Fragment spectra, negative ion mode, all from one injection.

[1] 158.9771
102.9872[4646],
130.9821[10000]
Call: Likely magnesium adduct ion: MgC3H3O6-. (p = 0.86). RT = 605 s Collision energy 30.

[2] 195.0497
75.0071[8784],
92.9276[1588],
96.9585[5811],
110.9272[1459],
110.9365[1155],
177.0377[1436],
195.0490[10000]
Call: Likely formula C6H12O7 ([M-H]-, ion C6H11O7-). (p = 0.83). RT = 606 s Collision energy 30.
Peak assignments: m/z 75.0071 C2H3O3-; m/z 177.0377 C6H9O6- loss of H2O; m/z 195.0490 C6H11O7- (precursor)
Possible structures for C6H12O7 [M-H]- (probability): 46% Gluconic acid, O=C(O)C(O)C(O)C(O)C(O)CO; 3% 3,4,5,6,6-pentahydroxyhexanoic acid, O=C(O)CC(O)C(O)C(O)C(O)O; 51% not listed

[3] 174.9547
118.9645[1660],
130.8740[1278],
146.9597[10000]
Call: Likely calcium adduct ion: CaC3H3O6-. (p = 0.89). RT = 607 s Collision energy 30.

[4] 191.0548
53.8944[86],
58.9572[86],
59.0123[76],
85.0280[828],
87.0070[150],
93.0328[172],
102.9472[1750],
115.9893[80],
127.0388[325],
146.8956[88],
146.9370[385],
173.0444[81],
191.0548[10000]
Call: Ion formula C7H11O6-; adduct and structure open. RT = 607 s Collision energy 30.

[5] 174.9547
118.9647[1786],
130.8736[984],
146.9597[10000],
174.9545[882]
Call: Likely calcium adduct ion: CaC3H3O6-. (p = 0.89). RT = 610 s Collision energy 30.

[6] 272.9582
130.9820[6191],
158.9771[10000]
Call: Reads as inorganic or metal-containing ion. (p = 0.80). RT = 610 s Collision energy 30.

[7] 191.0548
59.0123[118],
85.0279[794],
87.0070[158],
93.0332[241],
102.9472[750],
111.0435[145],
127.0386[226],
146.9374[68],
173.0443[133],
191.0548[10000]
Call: Likely Quinic acid, O=C(O)C1(O)CC(O)C(O)C(O)C1 (C7H12O6, [M-H]-). Likely class: Organooxygen compounds. (p = 0.88). RT = 610 s Collision energy 30.
Peak assignments: m/z 59.0123 C2H3O2- acetate or sugar cross-ring ion; m/z 85.0279 C4H5O2-; m/z 87.0070 C3H3O3-; m/z 93.0332 C6H5O- loss of CH6O5; m/z 111.0435 C6H7O2- loss of CH4O4; m/z 127.0386 C6H7O3- loss of CH2O2 + H2O; m/z 173.0443 C7H9O5- loss of H2O; m/z 191.0548 C7H11O6- (precursor)
Possible structures for C7H12O6 [M-H]- (probability): 88% Quinic acid, O=C(O)C1(O)CC(O)C(O)C(O)C1; 12% not listed

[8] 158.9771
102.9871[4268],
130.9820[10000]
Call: Likely magnesium adduct ion: MgC3H3O6-. (p = 0.86). RT = 612 s Collision energy 30.

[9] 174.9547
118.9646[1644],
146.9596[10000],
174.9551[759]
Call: Likely calcium adduct ion: CaC3H3O6-. (p = 0.89). RT = 613 s Collision energy 30.

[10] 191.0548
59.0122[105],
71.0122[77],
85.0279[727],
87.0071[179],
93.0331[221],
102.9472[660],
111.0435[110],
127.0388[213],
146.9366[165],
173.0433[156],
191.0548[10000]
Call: Likely Quinic acid, O=C(O)C1(O)CC(O)C(O)C(O)C1 (C7H12O6, [M-H]-). Likely class: Organooxygen compounds. (p = 0.88). RT = 613 s Collision energy 30.
Peak assignments: m/z 59.0122 C2H3O2- acetate or sugar cross-ring ion; m/z 71.0122 C3H3O2-; m/z 85.0279 C4H5O2-; m/z 87.0071 C3H3O3-; m/z 93.0331 C6H5O- loss of CH6O5; m/z 111.0435 C6H7O2- loss of CH4O4; m/z 127.0388 C6H7O3- loss of CH2O2 + H2O; m/z 173.0433 C7H9O5- loss of H2O; m/z 191.0548 C7H11O6- (precursor)
Possible structures for C7H12O6 [M-H]- (probability): 88% Quinic acid, O=C(O)C1(O)CC(O)C(O)C(O)C1; 12% not listed

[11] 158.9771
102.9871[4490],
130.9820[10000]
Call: Likely magnesium adduct ion: MgC3H3O6-. (p = 0.86). RT = 615 s Collision energy 30.

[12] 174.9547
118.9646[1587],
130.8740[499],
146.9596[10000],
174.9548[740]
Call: Likely calcium adduct ion: CaC3H3O6-. (p = 0.89). RT = 616 s Collision energy 30.

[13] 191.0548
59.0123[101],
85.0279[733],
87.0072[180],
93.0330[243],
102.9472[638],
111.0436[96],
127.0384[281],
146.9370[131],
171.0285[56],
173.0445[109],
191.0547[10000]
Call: Likely Quinic acid, O=C(O)C1(O)CC(O)C(O)C(O)C1 (C7H12O6, [M-H]-). Likely class: Organooxygen compounds. (p = 0.88). RT = 616 s Collision energy 30.
Peak assignments: m/z 59.0123 C2H3O2- acetate or sugar cross-ring ion; m/z 85.0279 C4H5O2-; m/z 87.0072 C3H3O3-; m/z 93.0330 C6H5O- loss of CH6O5; m/z 111.0436 C6H7O2- loss of CH4O4; m/z 127.0384 C6H7O3- loss of CH2O2 + H2O; m/z 173.0445 C7H9O5- loss of H2O; m/z 191.0547 C7H11O6- (precursor)
Possible structures for C7H12O6 [M-H]- (probability): 88% Quinic acid, O=C(O)C1(O)CC(O)C(O)C(O)C1; 12% not listed

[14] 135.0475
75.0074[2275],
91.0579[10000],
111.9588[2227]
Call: Tentative composition C5H11O2S-. (p = 0.51) The spectrum may be mixed. RT = 618 s Collision energy 30.
Peak assignments: m/z 91.0579 C4H11S- loss of CO2
Possible structures for C5H12O2S [M-H]- (probability): 30% OCCCSCCO; 70% not listed

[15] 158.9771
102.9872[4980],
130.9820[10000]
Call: Likely magnesium adduct ion: MgC3H3O6-. (p = 0.86). RT = 618 s Collision energy 30.

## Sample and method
Sample origin: Homo sapiens
Instrument: Thermo Q Exactive Plus Orbitrap
Time: time point 17
Material: jejunum lumen supernatant
Method: HILIC, negative mode
Sample: factor: Time point 17
Title: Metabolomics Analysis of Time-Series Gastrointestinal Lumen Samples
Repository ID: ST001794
